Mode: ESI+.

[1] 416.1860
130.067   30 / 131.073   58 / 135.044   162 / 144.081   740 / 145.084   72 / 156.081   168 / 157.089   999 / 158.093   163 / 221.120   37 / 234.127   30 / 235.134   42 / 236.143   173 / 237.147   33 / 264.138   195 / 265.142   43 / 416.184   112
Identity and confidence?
Low-mass fragments fit 156.081 C11H10N+, 144.081 C10H10N+. Formula: undetermined. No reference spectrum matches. RT 317 s.

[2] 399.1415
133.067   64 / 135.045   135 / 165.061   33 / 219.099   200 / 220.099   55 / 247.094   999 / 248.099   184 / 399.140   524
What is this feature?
Peaks explained: 247.094 C12H16NaO4+, 219.099 C11H16NaO3+. Ion formula probably C20H24NaO7+. Confidence 0.87. RT 320 s.

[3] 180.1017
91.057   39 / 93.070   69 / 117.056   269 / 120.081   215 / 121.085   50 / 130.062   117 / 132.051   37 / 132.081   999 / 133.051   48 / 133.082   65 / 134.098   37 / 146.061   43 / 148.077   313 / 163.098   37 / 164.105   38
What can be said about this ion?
Precursor loses CH4O to 148.077, C2H4O2 to 120.081. Likely formula C10H13NO2 ([M+H]+, ion C10H14NO2+). Confidence 0.90. RT 322 s.
Candidates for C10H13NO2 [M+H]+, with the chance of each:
  Methyl 2-(dimethylamino)benzoate, COC(=O)c1ccccc1N(C)C 22%
  none of these 78%

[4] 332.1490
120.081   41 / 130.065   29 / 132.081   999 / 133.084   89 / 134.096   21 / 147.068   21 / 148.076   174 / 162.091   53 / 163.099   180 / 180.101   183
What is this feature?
Peaks explained: 180.101 C10H14NO2+, 162.091 C10H12NO+, 148.076 C9H10NO+, 132.081 C9H10N+. Likely formula C18H21NO5 ([M+H]+, ion C18H22NO5+). Confidence 0.71. RT 322 s.

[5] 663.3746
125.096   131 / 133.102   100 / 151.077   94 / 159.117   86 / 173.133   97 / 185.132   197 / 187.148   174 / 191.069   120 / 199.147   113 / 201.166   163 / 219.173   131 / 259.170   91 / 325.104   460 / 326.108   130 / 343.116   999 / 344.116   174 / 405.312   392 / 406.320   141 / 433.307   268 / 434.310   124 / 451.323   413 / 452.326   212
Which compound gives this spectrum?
Low-mass fragments fit 173.133 C13H17+, 159.117 C12H15+, 133.102 C10H13+, 125.096 C8H13O+. Formula: undetermined. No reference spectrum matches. RT 328 s.

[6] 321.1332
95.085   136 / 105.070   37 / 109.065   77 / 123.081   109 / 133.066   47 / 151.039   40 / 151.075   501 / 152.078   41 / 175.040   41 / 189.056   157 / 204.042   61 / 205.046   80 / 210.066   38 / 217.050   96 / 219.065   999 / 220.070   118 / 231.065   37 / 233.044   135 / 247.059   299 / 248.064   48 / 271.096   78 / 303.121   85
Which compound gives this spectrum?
Likely formula C17H20O6 ([M+H]+, ion C17H21O6+). Confidence 0.81. RT 330 s.

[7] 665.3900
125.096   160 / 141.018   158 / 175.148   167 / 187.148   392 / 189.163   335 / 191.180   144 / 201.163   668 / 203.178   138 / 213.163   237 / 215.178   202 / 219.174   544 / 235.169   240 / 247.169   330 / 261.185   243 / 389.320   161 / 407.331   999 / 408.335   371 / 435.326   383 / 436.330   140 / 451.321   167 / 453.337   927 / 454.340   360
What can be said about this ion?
Tentatively CC1(C)CCC2(C(=O)O)CCC3(C)C(=CCC4C5(C)CC(O)C(OC6OC(C(=O)O)C(O)C(O)C6O)C(C)(CO)C5CCC43C)C2C1 or a related isomer (C36H56O11, [M+H]+). Confidence 0.52. RT 340 s.

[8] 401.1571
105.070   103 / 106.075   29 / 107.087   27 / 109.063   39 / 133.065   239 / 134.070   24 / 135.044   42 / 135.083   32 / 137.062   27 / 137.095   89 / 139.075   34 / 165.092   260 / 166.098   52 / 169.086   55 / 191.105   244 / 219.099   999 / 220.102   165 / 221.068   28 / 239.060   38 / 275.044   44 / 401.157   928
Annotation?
Main product ions: 219.099 C11H16NaO3+, 191.105 C10H16NaO2+, 165.092 C10H13O2+. Likely formula C20H26O7 ([M+Na]+, ion C20H26NaO7+). Confidence 0.89. RT 341 s.

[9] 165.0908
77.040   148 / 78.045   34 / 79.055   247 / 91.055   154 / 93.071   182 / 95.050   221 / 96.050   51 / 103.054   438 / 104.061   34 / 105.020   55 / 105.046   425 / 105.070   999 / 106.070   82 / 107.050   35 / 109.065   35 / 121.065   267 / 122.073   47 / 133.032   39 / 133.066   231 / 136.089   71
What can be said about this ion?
Precursor loses CH4O to 133.066, C2H4O2 to 105.070. Likely formula C10H12O2 ([M+H]+, ion C10H13O2+). Confidence 0.86. RT 341 s.

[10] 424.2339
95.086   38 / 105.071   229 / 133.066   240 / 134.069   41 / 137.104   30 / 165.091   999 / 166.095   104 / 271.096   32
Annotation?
Assigned ions: 165.091 C10H13O2+, 105.071 C8H9+. Ion formula probably C23H30N5O3+. Confidence 0.64. RT 342 s.

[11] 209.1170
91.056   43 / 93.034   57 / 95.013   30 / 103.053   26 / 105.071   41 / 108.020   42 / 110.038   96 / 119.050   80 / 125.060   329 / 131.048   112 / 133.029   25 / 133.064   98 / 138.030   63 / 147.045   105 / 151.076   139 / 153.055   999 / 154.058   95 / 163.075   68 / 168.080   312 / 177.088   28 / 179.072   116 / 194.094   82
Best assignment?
Precursor loses C4H8 to 153.055. Composition C12H17O3+; not identified further. Likely class: Phenol ethers. Confidence 1.00. RT 350 s.

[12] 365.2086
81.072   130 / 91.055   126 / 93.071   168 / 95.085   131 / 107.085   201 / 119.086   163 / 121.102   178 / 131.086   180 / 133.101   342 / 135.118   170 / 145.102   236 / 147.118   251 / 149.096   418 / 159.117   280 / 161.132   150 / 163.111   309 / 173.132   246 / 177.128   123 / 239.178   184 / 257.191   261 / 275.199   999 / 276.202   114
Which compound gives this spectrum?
Low-mass fragments fit 173.132 C13H17+, 159.117 C12H15+, 149.096 C10H13O+, 133.101 C10H13+, 131.086 C10H11+, 119.086 C9H11+, 107.085 C8H11+, 93.071 C7H9+. Formula: undetermined. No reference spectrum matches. RT 356 s.

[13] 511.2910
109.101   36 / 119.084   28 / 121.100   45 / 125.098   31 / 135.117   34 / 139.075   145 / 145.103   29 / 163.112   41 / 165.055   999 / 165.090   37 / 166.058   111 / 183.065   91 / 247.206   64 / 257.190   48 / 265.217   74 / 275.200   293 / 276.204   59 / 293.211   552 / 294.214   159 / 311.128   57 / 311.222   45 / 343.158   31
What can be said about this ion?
Candidate ion formulas, none certain: C28H39N4O5+, score 0.13. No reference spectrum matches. RT 362 s.

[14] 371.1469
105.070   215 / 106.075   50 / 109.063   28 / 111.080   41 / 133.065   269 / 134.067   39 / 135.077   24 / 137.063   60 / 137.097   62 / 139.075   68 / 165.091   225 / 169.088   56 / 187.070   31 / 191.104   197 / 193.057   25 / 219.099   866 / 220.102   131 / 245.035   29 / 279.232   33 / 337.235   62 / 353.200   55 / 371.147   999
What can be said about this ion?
Fragments: 219.099 C11H16NaO3+, 165.091 C10H13O2+, 133.065 C9H9O+. Ion formula probably C19H24NaO6+. Confidence 0.60. RT 362 s.

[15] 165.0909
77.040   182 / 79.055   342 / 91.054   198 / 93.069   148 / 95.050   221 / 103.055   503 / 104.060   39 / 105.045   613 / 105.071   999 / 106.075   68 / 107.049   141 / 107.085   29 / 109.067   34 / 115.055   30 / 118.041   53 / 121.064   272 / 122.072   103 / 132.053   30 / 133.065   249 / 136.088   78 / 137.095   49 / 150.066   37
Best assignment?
Precursor loses CH4O to 133.065, C2H4O2 to 105.071. Likely formula C10H12O2 ([M+H]+, ion C10H13O2+). Confidence 0.86. RT 363 s.

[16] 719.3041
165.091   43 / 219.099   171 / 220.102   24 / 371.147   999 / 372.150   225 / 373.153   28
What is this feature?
Ion formula probably C38H48NaO12+. Confidence 0.84. RT 363 s.

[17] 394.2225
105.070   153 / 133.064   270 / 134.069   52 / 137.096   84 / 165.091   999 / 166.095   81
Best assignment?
Fragment formulas: 165.091 C10H13O2+, 137.096 C9H13O+, 133.064 C9H9O+, 105.070 C8H9+. Likely formula C21H28O6 ([M+NH4]+, ion C21H32NO6+). Confidence 0.85. RT 363 s.

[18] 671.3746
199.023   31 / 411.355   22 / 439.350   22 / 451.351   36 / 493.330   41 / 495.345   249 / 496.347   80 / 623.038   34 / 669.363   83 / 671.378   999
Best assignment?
Precursor loses C6H8O6 to 495.345. Likely CC1(C)CCC2(C(=O)O)CCC3(C)C(=CCC4C5(C)CCC(OC6OC(C(=O)O)C(O)C(O)C6O)C(C)(CO)C5CCC43C)C2C1 or a close isomer (C36H56O10, [M+Na]+). Confidence 0.75. RT 373 s.

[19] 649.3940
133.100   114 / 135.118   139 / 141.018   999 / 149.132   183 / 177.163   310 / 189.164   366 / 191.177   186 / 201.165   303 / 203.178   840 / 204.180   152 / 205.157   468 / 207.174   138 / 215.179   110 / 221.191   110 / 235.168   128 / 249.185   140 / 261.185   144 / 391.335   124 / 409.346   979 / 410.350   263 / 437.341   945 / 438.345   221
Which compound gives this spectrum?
Likely CC1(C)CCC2(C(=O)O)CCC3(C)C(=CCC4C5(C)CCC(OC6OC(C(=O)O)C(O)C(O)C6O)C(C)(CO)C5CCC43C)C2C1 or a close isomer (C36H56O10, [M+H]+). Likely class: Prenol lipids. Confidence 0.89. RT 373 s.
Candidates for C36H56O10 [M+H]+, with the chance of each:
  CC1(C)CCC2(C(=O)O)CCC3(C)C(=CCC4C5(C)CCC(OC6OC(C(=O)O)C(O)C(O)C6O)C(C)(CO)C5CCC43C)C2C1 35%
  none of these 65%

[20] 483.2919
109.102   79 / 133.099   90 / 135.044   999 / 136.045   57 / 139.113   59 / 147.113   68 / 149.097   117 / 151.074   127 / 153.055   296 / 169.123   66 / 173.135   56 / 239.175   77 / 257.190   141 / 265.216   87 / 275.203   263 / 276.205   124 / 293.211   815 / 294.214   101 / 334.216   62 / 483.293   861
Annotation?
Likely formula C24H44O8 ([M+Na]+, ion C24H44NaO8+). This scan alone may not settle the call. Confidence 0.73. RT 376 s.

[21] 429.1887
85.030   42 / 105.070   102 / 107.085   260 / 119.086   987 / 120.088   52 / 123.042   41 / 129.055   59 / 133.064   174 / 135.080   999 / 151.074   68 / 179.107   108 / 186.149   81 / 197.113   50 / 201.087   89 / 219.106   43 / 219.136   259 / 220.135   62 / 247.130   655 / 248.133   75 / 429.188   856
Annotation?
Ion formula probably C22H30NaO7+. Confidence 0.55. RT 379 s.

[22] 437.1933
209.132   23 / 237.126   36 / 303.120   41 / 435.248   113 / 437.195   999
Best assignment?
Fragment formulas: 303.120 C15H20NaO5+, 237.126 C15H18NaO+. Ion formula probably C24H30NaO6+. RT 379 s.

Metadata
Source given for the study: food metagenome
Mass spectrometer: maXis
Preparation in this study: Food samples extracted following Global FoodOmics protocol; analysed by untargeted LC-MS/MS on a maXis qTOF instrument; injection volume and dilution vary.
Sample metadata: material: lapacho; method: dilution 5x
Data set: GFOP - subsets - Qemistree
Tags: food, global foodomics
